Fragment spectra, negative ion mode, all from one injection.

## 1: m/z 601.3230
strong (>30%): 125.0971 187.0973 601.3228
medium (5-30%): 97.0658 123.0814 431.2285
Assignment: Ion formula probably C30H49O12-.
Peak assignments: 601.3228 C30H49O12- (precursor); 431.2285 C21H35O9-; 187.0973 C9H15O4-; 125.0971 C8H13O-; 123.0814 C8H11O-; 97.0658 C6H9O-

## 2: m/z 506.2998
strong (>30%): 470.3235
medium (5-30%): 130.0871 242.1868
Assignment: Ion formula probably C24H45ClN3O6-.
Peak assignments: 470.3235 C24H44N3O6-; 242.1868 C12H24N3O2-; 130.0871 C6H12NO2-

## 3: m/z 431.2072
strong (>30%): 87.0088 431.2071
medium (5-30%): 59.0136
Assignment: C24H31O7-; most likely C24H32O7 as [M-H]-. No structure assigned.
Peak assignments: 431.2071 C24H31O7- (precursor); 87.0088 C3H3O3-; 59.0136 C2H3O2-
Possible structures (probability): 0.16 Anecortave acetate, CC(=O)OCC(=O)C1(O)CCC2C3CCC4=CC(=O)CCC4(C)C3=CCC21C as [M+HCOO]-; 0.10 COC(OC)C(=O)C1C(C(=O)O)CC2C3CCC4=CC(=O)C=CC4(C)C3C(O)CC21C as [M-H]-; 0.09 CC(C=CC1=C(C)CCCC1(C)C)=CC=CC(C)=CC(=O)OC(=O)C(O)C(O)C(=O)O as [M-H]-; 0.65 none of these

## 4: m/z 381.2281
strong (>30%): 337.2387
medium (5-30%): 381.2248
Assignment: C21H33O6-; most likely C21H34O6 as [M-H]-. No structure assigned.
Peak assignments: 381.2248 C21H33O6- (precursor); 337.2387 C20H33O4-

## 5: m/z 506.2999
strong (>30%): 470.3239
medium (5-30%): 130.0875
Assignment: C24H45ClN3O6-; most likely C24H45N3O6 as [M+Cl]-. No structure assigned. Another ion of the same compound would help confirm this.
Peak assignments: 470.3239 C24H44N3O6-; 130.0875 C6H12NO2-

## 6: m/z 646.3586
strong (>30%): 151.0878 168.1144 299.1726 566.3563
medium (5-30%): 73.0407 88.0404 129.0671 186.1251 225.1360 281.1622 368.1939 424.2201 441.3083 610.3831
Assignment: C30H53ClN5O8-; most likely C30H53N5O8 as [M+Cl]-. No structure assigned.
Peak assignments: 610.3831 C30H52N5O8-; 566.3563 C28H48N5O7-; 441.3083 C22H41N4O5-; 424.2201 C19H30N5O6-; 368.1939 C16H26N5O5-; 299.1726 C13H23N4O4-; 281.1622 C13H21N4O3-; 225.1360 C10H17N4O2-; 186.1251 C8H16N3O2-; 168.1144 C8H14N3O-; 151.0878 C8H11N2O-; 129.0671 C5H9N2O2-; 88.0404 C3H6NO2-; 73.0407 C2H5N2O-

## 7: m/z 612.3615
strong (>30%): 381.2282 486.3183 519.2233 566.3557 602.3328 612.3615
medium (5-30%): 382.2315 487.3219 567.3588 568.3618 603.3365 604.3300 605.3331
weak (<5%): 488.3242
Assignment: Composition C29H50N5O9-; not identified further. This scan alone may not settle the call.
Peak assignments: 612.3615 C29H50N5O9- (precursor); 566.3557 C28H48N5O7-; 486.3183 C24H44N3O7-; 381.2282 C21H33O6-

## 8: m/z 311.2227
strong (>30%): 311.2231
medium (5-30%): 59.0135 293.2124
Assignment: C18H31O4-; most likely C18H32O4 as [M-H]-. No structure assigned. This scan alone may not settle the call.
Peak assignments: 311.2231 C18H31O4- (precursor); 293.2124 C18H29O3-; 59.0135 C2H3O2-

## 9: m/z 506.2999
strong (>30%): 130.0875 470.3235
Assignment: C24H45ClN3O6-; most likely C24H45N3O6 as [M+Cl]-. No structure assigned. Another ion of the same compound would help confirm this.
Peak assignments: 470.3235 C24H44N3O6-; 130.0875 C6H12NO2-

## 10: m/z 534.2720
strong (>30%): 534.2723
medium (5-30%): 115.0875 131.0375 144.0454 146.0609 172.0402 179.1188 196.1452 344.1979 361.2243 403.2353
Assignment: C29H36N5O5-; most likely C29H37N5O5 as [M-H]-. No structure assigned.
Peak assignments: 534.2723 C29H36N5O5- (precursor); 403.2353 C21H31N4O4-; 361.2243 C19H29N4O3-; 344.1979 C19H26N3O3-; 196.1452 C10H18N3O-; 179.1188 C10H15N2O-; 172.0402 C10H6NO2-; 146.0609 C9H8NO-; 144.0454 C9H6NO-; 131.0375 C8H5NO-•; 115.0875 C5H11N2O-

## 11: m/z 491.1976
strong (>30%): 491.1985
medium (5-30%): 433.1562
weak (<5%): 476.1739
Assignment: Ion formula probably C31H27N2O4-.
Peak assignments: 491.1985 C31H27N2O4- (precursor); 476.1739 C30H24N2O4-•; 433.1562 C28H21N2O3-

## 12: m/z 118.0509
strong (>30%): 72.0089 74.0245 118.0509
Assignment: C4H9NO3, seen as [M-H]-; assigned to threonine, CC(O)C(N)C(=O)O. Likely class: Carboxylic acids and derivatives.
Peak assignments: 118.0509 C4H8NO3- (precursor); 74.0245 C2H4NO2- glycinate; 72.0089 C2H2NO2-
Possible structures for C4H9NO3 [M-H]- (probability): 0.93 threonine, CC(O)C(N)C(=O)O; 0.07 none of these

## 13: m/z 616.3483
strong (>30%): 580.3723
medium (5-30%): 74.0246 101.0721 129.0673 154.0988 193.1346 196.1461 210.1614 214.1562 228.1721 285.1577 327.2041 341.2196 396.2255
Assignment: C29H51ClN5O7-; most likely C29H51N5O7 as [M+Cl]-. No structure assigned.
Peak assignments: 580.3723 C29H50N5O7-; 396.2255 C18H30N5O5-; 341.2196 C16H29N4O4-; 327.2041 C15H27N4O4-; 285.1577 C12H21N4O4-; 228.1721 C11H22N3O2-; 214.1562 C10H20N3O2-; 210.1614 C11H20N3O-; 196.1461 C10H18N3O-; 193.1346 C11H17N2O-; 154.0988 C7H12N3O-; 129.0673 C5H9N2O2-; 101.0721 C4H9N2O-; 74.0246 C2H4NO2-

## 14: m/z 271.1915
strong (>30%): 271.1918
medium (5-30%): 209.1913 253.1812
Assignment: C15H27O4-; most likely C15H28O4 as [M-H]-. No structure assigned.
Peak assignments: 271.1918 C15H27O4- (precursor); 253.1812 C15H25O3-; 209.1913 C14H25O-
Possible structures for C15H28O4 [M-H]- (probability): 0.46 Pentadecanedioic acid, O=C(O)CCCCCCCCCCCCCC(=O)O; 0.04 2,6,10-trimethyldodecanedioic acid, CC(CCCC(C)CC(=O)O)CCCC(C)C(=O)O; 0.50 none of these

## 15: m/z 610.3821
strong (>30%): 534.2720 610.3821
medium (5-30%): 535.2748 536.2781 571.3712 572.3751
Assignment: Ion formula probably C30H52N5O8-. This scan alone may not settle the call.

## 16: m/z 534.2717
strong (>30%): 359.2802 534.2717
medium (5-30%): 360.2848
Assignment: Ion formula probably C29H36N5O5-. This scan alone may not settle the call.

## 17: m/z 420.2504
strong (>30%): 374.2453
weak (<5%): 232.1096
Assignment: Ion formula probably C22H34N3O5-.
Peak assignments: 374.2453 C21H32N3O3-; 232.1096 C12H14N3O2-

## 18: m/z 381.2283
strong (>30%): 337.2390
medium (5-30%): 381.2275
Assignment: C21H33O6-; most likely C21H34O6 as [M-H]-. No structure assigned.
Peak assignments: 381.2275 C21H33O6- (precursor); 337.2390 C20H33O4-

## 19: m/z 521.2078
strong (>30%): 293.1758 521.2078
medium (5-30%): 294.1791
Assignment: Composition C32H29N2O5-; not identified further. This scan alone may not settle the call.

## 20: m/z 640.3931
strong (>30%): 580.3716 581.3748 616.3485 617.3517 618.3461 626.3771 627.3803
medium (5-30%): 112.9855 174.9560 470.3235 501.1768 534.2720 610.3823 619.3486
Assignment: Composition C31H54N5O9-; not identified further. This scan alone may not settle the call.

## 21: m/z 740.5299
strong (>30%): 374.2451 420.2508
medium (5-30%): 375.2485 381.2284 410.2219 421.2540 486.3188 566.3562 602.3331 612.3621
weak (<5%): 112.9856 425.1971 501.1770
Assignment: [M-H]- of C37H71N7O8; a weak lead is Aspercryptin A2, CCCCCCCCCCC(CO)NC(=O)C(CC(N)=O)NC(=O)C(CCCCCC)NC(=O)C(NC(=O)C(NC(=O)C(C)N)C(C)O)C(C)CC or something close to it. This scan alone may not settle the call.
Peak assignments: 566.3562 C28H48N5O7-; 486.3188 C24H44N3O7-; 420.2508 C22H34N3O5-; 381.2284 C21H33O6-; 374.2451 C21H32N3O3-
Possible structures for C37H71N7O8 [M-H]- (probability): 0.62 Aspercryptin A2, CCCCCCCCCCC(CO)NC(=O)C(CC(N)=O)NC(=O)C(CCCCCC)NC(=O)C(NC(=O)C(NC(=O)C(C)N)C(C)O)C(C)CC; 0.38 none of these

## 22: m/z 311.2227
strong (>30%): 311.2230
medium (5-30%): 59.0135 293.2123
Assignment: C18H31O4-; most likely C18H32O4 as [M-H]-. No structure assigned. This scan alone may not settle the call.
Peak assignments: 311.2230 C18H31O4- (precursor); 293.2123 C18H29O3-; 59.0135 C2H3O2-

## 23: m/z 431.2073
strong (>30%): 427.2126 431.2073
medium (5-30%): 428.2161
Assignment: Ion formula probably C24H31O7-. This scan alone may not settle the call.

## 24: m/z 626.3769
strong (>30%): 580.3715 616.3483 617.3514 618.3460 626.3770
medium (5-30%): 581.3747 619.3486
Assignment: Composition C30H52N5O9-; not identified further. This scan alone may not settle the call. Some main peaks are unassigned, so the spectrum may be mixed.

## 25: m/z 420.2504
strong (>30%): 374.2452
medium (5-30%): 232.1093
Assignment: Ion formula probably C22H34N3O5-.
Peak assignments: 374.2452 C21H32N3O3-; 232.1093 C12H14N3O2-

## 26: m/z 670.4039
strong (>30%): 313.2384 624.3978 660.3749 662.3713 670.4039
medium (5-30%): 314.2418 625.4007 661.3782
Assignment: Composition C32H56N5O10-; not identified further. This scan alone may not settle the call.

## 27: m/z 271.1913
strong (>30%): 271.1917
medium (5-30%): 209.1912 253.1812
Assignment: C15H27O4-; most likely C15H28O4 as [M-H]-. No structure assigned. Likely class: Fatty Acyls.
Peak assignments: 271.1917 C15H27O4- (precursor); 253.1812 C15H25O3-; 209.1912 C14H25O-
Possible structures for C15H28O4 [M-H]- (probability): 0.46 Pentadecanedioic acid, O=C(O)CCCCCCCCCCCCCC(=O)O; 0.04 2,6,10-trimethyldodecanedioic acid, CC(CCCC(C)CC(=O)O)CCCC(C)C(=O)O; 0.50 none of these

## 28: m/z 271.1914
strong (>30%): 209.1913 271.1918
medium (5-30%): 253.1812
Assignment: C15H27O4-; most likely C15H28O4 as [M-H]-. No structure assigned. Likely class: Fatty Acyls.
Peak assignments: 271.1918 C15H27O4- (precursor); 253.1812 C15H25O3-; 209.1913 C14H25O-
Possible structures for C15H28O4 [M-H]- (probability): 0.46 Pentadecanedioic acid, O=C(O)CCCCCCCCCCCCCC(=O)O; 0.04 2,6,10-trimethyldodecanedioic acid, CC(CCCC(C)CC(=O)O)CCCC(C)C(=O)O; 0.50 none of these

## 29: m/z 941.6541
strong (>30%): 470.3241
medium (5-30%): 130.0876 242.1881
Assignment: Composition C48H89N6O12-; not identified further. Another ion of the same compound would help confirm this.
Peak assignments: 470.3241 C24H44N3O6-; 242.1881 C12H24N3O2-; 130.0876 C6H12NO2-
